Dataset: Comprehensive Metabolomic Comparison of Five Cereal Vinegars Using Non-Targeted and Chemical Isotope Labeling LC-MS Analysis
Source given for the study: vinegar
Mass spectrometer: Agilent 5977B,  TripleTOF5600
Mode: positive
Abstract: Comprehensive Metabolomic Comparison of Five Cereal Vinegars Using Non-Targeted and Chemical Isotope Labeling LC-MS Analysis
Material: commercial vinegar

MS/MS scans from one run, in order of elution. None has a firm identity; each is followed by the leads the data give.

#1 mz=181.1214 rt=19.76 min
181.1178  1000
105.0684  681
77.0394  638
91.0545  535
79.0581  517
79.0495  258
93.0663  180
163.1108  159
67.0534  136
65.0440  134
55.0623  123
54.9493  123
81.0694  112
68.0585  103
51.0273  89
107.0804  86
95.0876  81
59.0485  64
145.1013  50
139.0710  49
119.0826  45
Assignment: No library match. No formula scored well. Precursor loses H2O to 163.1108. Low-mass fragments fit 91.0545 C7H7+, 81.0694 C6H9+, 77.0394 C6H5+, 59.0485 C3H7O+. Possible markers: 91.0545 (benzyl or tropylium).

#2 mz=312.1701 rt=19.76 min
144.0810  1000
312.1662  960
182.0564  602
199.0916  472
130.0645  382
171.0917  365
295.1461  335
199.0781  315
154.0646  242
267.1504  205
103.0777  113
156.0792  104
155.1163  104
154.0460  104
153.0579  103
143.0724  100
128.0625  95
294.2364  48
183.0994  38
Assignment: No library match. No formula scored well. Precursor loses CH3NO to 267.1504. Low-mass fragments fit 144.0810 C10H10N+.

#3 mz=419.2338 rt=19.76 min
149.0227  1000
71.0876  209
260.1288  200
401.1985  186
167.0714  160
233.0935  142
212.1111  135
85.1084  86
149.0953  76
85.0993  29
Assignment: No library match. Candidate ion formulas, none certain: C26H31N2O3+, score 0.16.

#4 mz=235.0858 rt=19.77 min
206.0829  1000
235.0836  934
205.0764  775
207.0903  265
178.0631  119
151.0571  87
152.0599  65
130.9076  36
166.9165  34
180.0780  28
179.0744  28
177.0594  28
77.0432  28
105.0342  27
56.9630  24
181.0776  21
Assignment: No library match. Candidate ion formulas, none certain: C15H11N2O+, score 0.79. The first would be C15H10N2O as [M+H]+. Under C15H11N2O+: fragments: 207.0903 C14H11N2+, 205.0764 C14H9N2+. Precursor loses CO to 207.0903, CH2O to 205.0764.

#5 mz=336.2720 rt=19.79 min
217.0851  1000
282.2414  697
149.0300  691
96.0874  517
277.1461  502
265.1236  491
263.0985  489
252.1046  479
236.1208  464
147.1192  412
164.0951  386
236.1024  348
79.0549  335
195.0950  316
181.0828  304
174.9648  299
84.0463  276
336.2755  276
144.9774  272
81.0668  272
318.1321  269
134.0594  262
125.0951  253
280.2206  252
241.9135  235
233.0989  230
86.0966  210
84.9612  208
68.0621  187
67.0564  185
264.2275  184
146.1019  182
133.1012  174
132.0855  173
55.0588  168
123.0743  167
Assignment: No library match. No formula scored well. Precursor loses 3 H2O to 282.2414. Low-mass fragments fit 133.1012 C10H13+, 86.0966 C5H12N+, 79.0549 C6H7+. Possible markers: 86.0966 (leucine or isoleucine immonium).

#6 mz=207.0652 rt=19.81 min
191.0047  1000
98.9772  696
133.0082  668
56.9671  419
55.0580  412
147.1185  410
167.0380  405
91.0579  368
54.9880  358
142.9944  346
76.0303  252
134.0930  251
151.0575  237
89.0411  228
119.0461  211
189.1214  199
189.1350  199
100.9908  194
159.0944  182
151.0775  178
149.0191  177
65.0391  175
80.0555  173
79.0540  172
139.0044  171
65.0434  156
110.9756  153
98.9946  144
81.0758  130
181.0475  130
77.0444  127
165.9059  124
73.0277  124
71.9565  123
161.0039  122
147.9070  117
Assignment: Best ion formula, uncertain: C11H11O4+. The call may need more than this one scan. Much of the strong signal is not assigned to this ion.

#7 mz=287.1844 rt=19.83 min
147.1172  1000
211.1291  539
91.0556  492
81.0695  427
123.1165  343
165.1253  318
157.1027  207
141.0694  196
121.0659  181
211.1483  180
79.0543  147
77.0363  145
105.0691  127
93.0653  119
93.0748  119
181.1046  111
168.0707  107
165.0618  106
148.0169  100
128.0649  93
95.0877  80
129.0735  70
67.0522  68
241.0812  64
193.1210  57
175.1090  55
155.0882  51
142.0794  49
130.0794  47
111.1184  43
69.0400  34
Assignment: C15H27O5+; most likely C15H26O5 as [M+H]+. No structure assigned.

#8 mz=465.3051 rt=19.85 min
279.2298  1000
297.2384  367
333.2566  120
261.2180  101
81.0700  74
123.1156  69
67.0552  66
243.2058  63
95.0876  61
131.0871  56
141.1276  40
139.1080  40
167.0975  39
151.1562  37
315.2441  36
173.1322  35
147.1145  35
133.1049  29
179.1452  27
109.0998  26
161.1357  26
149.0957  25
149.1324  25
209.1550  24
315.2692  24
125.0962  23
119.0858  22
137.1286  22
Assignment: Best ion formula, uncertain: C23H45O9+. A better scan would help confirm this. Much of the strong signal is not assigned to this ion.
